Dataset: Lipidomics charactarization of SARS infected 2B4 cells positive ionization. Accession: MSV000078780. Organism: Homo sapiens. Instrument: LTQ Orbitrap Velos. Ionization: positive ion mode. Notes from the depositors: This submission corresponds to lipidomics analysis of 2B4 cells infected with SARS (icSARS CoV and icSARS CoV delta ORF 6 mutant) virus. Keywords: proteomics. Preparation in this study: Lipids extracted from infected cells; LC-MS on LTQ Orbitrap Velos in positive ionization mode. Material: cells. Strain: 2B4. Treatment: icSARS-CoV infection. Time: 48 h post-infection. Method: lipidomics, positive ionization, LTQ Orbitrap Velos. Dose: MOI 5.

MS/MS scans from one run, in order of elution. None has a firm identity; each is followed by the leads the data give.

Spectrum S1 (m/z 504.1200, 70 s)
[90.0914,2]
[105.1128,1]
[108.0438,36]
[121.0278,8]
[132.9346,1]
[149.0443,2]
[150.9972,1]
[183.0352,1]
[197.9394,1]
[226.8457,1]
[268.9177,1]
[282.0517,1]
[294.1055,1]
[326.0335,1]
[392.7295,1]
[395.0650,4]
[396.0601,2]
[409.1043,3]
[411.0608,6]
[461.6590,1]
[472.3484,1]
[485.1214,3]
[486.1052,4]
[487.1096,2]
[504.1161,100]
Small ions: 108.0438 C6H6NO+, 90.0914 C4H12NO+. Formula candidates: C26H22N3O6S+ (64% of fragment height). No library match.

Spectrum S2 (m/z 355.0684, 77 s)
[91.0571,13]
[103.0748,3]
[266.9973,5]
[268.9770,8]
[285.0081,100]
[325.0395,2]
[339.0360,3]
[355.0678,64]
Likely siloxane background ion.

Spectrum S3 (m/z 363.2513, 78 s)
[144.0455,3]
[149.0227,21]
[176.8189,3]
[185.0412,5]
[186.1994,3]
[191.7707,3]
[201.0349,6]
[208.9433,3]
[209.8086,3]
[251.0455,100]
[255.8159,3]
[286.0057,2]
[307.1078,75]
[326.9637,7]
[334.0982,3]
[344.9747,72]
Ion formula probably C22H35O4+. Some main peaks are unassigned, so the spectrum may be mixed.

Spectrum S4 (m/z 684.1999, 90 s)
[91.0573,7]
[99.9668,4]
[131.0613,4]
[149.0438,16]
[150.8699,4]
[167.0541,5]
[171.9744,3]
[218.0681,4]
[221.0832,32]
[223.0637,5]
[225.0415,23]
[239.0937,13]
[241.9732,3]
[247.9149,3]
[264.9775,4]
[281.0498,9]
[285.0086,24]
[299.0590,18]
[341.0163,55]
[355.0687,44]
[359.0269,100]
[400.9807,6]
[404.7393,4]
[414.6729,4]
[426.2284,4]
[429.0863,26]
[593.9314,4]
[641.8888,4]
Likely siloxane background ion.

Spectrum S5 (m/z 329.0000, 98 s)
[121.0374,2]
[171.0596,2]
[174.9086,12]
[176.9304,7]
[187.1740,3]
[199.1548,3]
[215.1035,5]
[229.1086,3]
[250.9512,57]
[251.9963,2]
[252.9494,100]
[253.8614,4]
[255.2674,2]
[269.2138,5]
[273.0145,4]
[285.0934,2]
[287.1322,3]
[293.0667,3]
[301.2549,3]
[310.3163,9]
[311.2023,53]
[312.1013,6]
Likely inorganic or metal-containing ion. This scan alone may not settle the call.

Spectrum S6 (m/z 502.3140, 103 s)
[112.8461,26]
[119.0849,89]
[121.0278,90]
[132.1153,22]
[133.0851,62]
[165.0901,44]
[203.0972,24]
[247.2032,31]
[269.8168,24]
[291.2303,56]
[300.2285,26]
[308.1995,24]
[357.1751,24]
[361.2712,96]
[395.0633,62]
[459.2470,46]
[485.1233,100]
Ion formula probably C29H44NO6+. This scan alone may not settle the call.
Peak formulas, by exact mass: 119.0849 C9H11+; 121.0278 C7H5O2+; 165.0901 C10H13O2+; 291.2303 C19H31O2+; 308.1995 C21H26NO+; 361.2712 C23H37O3+

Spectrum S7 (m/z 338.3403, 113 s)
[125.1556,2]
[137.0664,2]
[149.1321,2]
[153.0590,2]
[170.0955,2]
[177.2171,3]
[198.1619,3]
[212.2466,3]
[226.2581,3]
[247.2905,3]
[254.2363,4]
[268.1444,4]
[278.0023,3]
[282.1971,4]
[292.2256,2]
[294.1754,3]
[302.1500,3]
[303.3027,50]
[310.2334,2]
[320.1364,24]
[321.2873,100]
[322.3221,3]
The ion is C22H44NO+. This scan alone may not settle the call. Some main peaks are unassigned, so the spectrum may be mixed.

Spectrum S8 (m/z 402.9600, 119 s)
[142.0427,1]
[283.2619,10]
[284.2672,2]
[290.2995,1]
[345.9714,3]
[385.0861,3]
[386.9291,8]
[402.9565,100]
Likely inorganic or metal-containing ion. This scan alone may not settle the call.

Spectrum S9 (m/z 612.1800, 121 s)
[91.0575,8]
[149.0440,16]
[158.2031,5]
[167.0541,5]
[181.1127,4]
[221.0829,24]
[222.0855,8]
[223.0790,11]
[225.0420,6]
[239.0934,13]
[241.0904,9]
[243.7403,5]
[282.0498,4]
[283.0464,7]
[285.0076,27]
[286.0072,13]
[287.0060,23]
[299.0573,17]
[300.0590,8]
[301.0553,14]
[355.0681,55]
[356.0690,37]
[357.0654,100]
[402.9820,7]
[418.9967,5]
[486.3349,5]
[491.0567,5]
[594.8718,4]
Likely siloxane background ion. This scan alone may not settle the call.

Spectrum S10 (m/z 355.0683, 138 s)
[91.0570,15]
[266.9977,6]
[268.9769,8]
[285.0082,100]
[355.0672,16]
Likely siloxane background ion.

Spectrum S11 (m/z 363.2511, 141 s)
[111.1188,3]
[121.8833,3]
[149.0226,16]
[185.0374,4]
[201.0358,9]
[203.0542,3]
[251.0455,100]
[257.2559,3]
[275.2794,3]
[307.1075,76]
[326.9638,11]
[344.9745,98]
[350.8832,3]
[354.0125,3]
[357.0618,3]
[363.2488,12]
Ion formula probably C22H35O4+. Some main peaks are unassigned, so the spectrum may be mixed.

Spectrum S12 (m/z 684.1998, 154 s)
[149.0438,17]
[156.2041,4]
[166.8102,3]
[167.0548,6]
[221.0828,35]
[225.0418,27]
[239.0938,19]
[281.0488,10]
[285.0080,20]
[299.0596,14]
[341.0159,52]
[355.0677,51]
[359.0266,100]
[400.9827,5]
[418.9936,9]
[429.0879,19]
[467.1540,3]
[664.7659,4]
Likely siloxane background ion.

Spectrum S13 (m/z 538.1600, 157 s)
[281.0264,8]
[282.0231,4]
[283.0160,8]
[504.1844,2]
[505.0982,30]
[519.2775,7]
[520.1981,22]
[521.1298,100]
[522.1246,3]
No formula scored well. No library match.

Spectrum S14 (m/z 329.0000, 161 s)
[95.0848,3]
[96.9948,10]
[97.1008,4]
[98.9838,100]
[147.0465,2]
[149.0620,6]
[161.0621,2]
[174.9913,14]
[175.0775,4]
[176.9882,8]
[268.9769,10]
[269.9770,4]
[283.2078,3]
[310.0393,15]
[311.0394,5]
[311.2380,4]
Tentatively sultiame, NS(=O)(=O)c1ccc(N2CCCCS2(=O)=O)cc1 or a related isomer (C10H14N2O4S2, [M+K]+).
Possible structures for C10H14N2O4S2 [M+K]+ (probability): sultiame, NS(=O)(=O)c1ccc(N2CCCCS2(=O)=O)cc1: 0.43; other: 0.57
Peak formulas, by exact mass: 96.9948 CH5O3S+; 97.1008 C7H13+; 98.9838 C2H4KO2+; 149.0620 C6H13O2S+; 176.9882 C6H6KN2S+

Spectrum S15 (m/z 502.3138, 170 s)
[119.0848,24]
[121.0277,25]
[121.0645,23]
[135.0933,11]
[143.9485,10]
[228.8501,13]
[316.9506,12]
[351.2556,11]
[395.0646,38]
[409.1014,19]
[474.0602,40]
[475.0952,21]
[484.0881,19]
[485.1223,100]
Ion formula probably C29H44NO6+. This scan alone may not settle the call.

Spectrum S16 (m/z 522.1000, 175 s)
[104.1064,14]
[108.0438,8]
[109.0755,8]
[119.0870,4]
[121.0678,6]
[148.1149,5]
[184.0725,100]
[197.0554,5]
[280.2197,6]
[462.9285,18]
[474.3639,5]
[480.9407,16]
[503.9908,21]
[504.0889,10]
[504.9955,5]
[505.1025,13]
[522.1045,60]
Small ions: 109.0755 C6H9N2+, 108.0438 C6H6NO+, 104.1064 C5H14NO+. No formula scored well. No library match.

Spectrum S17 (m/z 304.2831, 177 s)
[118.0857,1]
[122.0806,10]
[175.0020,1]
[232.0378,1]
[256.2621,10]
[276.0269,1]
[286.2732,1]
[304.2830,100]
Tentatively N,N-bis(2-hydroxyethyl)tridecan-1-amine oxide, CCCCCCCCCCCCC[N+]([O-])(CCO)CCO or a related isomer (C17H37NO3, [M+H]+).
Possible structures for C17H37NO3 [M+H]+ (probability): N,N-bis(2-hydroxyethyl)tridecan-1-amine oxide, CCCCCCCCCCCCC[N+]([O-])(CCO)CCO: 0.66; CC(C)CCCCCCCCCC[N+]([O-])(CCO)CCO (in silico): 0.03; other: 0.31
Peak formulas, by exact mass: 118.0857 C5H12NO2+; 122.0806 C4H12NO3+; 256.2621 C16H34NO+ loss of CH4O2; 286.2732 C17H36NO2+ loss of H2O; 304.2830 C17H38NO3+ (precursor)

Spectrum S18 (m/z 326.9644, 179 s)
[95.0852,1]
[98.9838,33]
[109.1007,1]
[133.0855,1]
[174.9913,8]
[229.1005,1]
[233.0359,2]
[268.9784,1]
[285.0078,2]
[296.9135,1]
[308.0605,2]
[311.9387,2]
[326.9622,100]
Formula candidates: C8H9O10P2+ (38% of fragment height). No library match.

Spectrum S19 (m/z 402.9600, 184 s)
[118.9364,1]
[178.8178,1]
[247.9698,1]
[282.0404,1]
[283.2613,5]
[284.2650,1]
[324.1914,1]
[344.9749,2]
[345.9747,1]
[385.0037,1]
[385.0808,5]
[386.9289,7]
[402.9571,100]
Likely inorganic or metal-containing ion. This scan alone may not settle the call.
